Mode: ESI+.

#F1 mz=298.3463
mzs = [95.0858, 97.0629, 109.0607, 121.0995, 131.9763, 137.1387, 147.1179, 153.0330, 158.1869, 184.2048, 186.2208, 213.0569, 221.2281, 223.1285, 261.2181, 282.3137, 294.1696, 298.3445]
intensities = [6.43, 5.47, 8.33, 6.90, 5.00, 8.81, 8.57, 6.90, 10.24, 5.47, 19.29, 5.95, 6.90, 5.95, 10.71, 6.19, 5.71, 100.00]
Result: Tentative composition C20H44N+. Eluted at 312 s.

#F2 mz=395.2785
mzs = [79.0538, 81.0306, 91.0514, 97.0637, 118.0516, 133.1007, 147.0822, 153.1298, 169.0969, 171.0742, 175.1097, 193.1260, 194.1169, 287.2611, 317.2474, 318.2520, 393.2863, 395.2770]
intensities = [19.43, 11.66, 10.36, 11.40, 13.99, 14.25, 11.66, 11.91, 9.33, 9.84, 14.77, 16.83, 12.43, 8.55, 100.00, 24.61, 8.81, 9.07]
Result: Tentative composition C23H39O5+. Eluted at 312 s.
Fragment ions: m/z 395.2770 precursor | m/z 317.2474 C21H33O2+ loss of C2H6O3 | m/z 175.1097 C12H15O+ | m/z 133.1007 C10H13+ | m/z 97.0637 C6H9O+ | m/z 79.0538 C6H7+

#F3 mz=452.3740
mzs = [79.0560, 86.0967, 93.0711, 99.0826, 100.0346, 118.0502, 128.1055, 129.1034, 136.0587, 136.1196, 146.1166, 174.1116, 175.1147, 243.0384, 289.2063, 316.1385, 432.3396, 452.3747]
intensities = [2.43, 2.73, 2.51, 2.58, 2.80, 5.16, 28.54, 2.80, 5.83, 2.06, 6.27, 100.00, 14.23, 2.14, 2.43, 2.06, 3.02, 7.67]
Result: Tentative composition C27H50NO4+. A better scan would help confirm this. Eluted at 315 s.
Fragment ions: m/z 452.3747 precursor | m/z 174.1116 C8H16NO3+ | m/z 146.1166 C7H16NO2+ | m/z 136.0587 C4H10NO4+ | m/z 128.1055 C7H14NO+ | m/z 118.0502 C4H8NO3+

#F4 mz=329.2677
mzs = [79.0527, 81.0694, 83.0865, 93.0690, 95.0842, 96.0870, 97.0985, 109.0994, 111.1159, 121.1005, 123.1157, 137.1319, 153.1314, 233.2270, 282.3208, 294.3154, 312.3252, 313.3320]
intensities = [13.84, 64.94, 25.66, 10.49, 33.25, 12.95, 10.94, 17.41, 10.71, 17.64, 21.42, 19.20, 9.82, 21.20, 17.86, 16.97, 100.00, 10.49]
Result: The ion is C19H37O4+. Eluted at 318 s.

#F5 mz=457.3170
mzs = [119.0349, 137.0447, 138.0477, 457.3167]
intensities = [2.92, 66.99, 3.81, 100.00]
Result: Tentative composition C26H41N4O3+. Eluted at 318 s.
Fragment ions: m/z 457.3167 precursor | m/z 137.0447 C5H5N4O+ | m/z 119.0349 C5H3N4+

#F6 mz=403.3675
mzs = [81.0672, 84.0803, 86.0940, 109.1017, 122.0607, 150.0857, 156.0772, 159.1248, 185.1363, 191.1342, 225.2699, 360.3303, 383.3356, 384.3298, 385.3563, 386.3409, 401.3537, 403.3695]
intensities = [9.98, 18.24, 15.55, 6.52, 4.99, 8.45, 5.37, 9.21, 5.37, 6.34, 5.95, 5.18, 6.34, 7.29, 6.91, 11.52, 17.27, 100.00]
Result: Tentative composition C26H47N2O+. Eluted at 326 s.

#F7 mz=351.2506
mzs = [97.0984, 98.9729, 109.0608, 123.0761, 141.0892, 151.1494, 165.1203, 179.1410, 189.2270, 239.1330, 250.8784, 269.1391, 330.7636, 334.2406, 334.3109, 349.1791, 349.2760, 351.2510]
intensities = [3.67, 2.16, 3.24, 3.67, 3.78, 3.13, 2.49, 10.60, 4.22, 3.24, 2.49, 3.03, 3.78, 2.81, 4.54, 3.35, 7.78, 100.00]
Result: The ion is C19H36NaO4+. Another ion of the same compound would help confirm this. Eluted at 331 s.

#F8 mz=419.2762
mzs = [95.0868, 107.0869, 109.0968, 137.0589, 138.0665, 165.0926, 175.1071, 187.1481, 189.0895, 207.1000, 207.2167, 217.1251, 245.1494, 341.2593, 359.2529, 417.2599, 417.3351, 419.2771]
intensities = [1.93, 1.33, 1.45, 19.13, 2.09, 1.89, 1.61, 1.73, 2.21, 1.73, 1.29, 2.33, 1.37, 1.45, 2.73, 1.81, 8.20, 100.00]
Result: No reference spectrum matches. No formula scored well. Neutral losses: C2H4O2 to 359.2529. Eluted at 331 s.

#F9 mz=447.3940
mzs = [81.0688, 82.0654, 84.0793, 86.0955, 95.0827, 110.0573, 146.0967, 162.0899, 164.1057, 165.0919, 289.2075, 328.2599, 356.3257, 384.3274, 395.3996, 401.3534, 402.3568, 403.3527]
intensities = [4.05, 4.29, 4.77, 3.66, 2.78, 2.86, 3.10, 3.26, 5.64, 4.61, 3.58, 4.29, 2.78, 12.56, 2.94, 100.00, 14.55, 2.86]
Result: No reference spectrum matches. Formula candidates: C28H51N2O2+ 0.54. If right, neutral C28H50N2O2, [M+H]+. If C28H51N2O2+: fragments: 401.3534 C26H45N2O+, 164.1057 C10H14NO+, 84.0793 C5H10N+, 82.0654 C5H8N+, 81.0688 C6H9+. Eluted at 334 s.

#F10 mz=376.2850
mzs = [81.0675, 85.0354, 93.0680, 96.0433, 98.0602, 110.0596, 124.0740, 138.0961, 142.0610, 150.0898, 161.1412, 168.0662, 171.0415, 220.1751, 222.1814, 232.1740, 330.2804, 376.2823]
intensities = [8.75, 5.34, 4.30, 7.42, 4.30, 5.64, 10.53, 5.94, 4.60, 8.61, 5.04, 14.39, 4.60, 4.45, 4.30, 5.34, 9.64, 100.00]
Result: Tentative composition C23H38NO3+. Eluted at 340 s.

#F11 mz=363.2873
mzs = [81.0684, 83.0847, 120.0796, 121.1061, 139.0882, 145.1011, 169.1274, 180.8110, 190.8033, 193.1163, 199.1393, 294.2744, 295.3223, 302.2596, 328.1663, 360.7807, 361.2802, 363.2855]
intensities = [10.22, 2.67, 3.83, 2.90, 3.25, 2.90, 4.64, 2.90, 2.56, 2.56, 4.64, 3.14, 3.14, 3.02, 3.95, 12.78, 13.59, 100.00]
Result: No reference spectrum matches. No formula scored well. By mass alone: 145.1011 C11H13+, 83.0847 C6H11+. Eluted at 344 s.

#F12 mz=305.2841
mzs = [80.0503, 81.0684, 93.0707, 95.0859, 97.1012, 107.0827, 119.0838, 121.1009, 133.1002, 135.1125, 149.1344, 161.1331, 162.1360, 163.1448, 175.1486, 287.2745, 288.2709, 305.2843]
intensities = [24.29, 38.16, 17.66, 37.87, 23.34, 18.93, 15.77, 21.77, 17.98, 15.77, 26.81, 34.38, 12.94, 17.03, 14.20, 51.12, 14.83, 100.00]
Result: Tentative composition C21H37O+. Possibly formed in the source. Eluted at 344 s.

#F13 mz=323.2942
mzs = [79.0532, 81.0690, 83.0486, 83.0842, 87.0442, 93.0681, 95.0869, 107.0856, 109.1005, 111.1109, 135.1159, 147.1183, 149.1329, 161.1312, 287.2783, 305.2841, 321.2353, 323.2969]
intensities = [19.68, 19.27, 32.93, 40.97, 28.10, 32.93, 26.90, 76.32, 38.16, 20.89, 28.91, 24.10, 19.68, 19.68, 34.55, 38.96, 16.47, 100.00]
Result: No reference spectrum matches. Formula candidates: C21H39O2+ 0.92. If right, neutral C21H38O2, [M+H]+. If C21H39O2+: peaks explained: 305.2841 C21H37O+, 161.1312 C12H17+, 149.1329 C11H17+, 135.1159 C10H15+, 109.1005 C8H13+, 107.0856 C8H11+, 87.0442 C4H7O2+, 83.0842 C6H11+, 83.0486 C5H7O+, 81.0690 C6H9+, 79.0532 C6H7+. Neutral losses: H2O to 305.2841. Eluted at 345 s.

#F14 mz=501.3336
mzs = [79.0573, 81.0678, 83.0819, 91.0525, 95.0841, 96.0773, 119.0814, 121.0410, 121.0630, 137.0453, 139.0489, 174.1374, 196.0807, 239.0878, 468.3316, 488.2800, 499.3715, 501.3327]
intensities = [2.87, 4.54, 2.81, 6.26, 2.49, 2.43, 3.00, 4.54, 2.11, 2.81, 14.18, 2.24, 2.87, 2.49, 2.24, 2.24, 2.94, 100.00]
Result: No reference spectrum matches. No formula scored well. Eluted at 347 s.

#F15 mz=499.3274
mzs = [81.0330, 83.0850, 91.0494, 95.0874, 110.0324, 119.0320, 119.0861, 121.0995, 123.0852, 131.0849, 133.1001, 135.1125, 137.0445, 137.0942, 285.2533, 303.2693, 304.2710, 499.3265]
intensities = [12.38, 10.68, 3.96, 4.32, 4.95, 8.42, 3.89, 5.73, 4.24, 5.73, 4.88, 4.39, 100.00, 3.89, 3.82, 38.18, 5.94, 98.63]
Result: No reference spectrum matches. No formula scored well. By mass alone: 131.0849 C10H11+, 83.0850 C6H11+. Eluted at 349 s.

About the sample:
Sample origin: Homo sapiens
Mass spectrometer: maXis
Material: feces
Method: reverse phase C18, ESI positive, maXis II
Extract: methanol-water (1:1)
Clinical group: healthy
Title: twin study
MassIVE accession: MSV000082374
